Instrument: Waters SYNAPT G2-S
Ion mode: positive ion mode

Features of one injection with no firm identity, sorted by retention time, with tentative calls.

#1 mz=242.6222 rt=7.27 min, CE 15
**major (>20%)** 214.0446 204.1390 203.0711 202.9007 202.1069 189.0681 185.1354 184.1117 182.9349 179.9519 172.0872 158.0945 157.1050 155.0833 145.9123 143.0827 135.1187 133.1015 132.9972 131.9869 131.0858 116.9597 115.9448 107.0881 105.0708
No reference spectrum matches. No confident formula. The spectrum may be mixed.

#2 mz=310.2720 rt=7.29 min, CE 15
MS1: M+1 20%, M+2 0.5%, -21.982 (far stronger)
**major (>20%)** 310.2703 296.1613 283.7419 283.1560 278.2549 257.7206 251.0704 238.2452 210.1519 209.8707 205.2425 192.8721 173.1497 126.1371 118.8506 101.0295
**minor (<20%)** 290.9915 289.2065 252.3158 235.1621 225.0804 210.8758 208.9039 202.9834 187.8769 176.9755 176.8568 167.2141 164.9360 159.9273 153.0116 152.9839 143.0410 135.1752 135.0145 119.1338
Tentative composition C17H37NNaO2+. This ion alone may not settle the call. Much of the strong signal is not assigned to this ion.

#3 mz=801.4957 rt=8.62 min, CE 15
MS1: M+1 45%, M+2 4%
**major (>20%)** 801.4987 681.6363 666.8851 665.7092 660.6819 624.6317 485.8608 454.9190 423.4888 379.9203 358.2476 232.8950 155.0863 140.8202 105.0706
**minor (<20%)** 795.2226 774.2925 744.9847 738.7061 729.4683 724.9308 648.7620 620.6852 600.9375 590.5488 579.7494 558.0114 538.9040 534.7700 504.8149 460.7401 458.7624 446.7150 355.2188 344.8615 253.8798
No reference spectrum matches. No confident formula. Low-mass fragments fit 155.0863 C12H11+, 105.0706 C8H9+.

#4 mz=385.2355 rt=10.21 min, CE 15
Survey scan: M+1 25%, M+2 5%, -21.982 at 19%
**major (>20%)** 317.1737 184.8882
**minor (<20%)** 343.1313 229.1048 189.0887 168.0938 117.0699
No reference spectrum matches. No confident formula. Mass differences fit C5H8 to 317.1737. Low-mass fragments fit 117.0699 C9H9+.

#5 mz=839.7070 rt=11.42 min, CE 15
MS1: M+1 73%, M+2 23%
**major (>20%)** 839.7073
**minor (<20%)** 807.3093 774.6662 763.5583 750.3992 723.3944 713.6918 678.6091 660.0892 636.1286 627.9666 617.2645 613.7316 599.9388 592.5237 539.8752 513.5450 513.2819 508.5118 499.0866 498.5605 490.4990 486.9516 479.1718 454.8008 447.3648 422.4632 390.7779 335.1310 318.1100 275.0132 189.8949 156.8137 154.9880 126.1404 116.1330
Tentative composition C52H96NaO6+. This ion alone may not settle the call.

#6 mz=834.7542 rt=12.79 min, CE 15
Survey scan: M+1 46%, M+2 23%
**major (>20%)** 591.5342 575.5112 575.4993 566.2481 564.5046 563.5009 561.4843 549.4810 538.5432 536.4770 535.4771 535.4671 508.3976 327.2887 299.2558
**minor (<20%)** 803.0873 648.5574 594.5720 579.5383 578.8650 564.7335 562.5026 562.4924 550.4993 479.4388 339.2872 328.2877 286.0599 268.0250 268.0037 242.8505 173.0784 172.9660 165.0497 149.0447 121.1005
Tentative composition C52H100NO6+. Class: Glycerolipids.
Peak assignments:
- 648.5574 C40H74NO5+
- 591.5342 C38H71O4+
- 579.5383 C37H71O4+
- 575.4993 C37H67O4+
- 563.5009 C36H67O4+
- 562.5026 C32H68NO6+
- 561.4843 C36H65O4+
- 535.4771 C34H63O4+
- 508.3976 C30H54NO5+
- 339.2872 C21H39O3+
- 328.2877 C19H38NO3+
- 327.2887 C20H39O3+
- 299.2558 C18H35O3+
- 149.0447 C5H9O5+
- 121.1005 C9H13+

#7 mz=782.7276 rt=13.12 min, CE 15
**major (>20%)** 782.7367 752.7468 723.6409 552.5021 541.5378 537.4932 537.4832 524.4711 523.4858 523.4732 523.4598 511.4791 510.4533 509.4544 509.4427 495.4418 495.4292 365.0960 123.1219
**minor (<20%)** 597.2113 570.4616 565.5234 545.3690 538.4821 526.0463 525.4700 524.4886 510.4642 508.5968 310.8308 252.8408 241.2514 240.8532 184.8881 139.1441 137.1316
Tentative composition C48H96NO6+. The spectrum may be mixed.

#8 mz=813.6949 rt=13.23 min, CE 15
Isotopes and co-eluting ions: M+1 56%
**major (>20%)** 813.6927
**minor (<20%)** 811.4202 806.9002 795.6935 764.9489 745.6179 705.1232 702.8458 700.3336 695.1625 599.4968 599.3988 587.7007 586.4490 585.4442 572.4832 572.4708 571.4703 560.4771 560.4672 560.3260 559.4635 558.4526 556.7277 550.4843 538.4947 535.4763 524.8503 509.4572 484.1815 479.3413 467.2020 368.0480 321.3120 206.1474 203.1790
Tentative composition C52H93O6+.
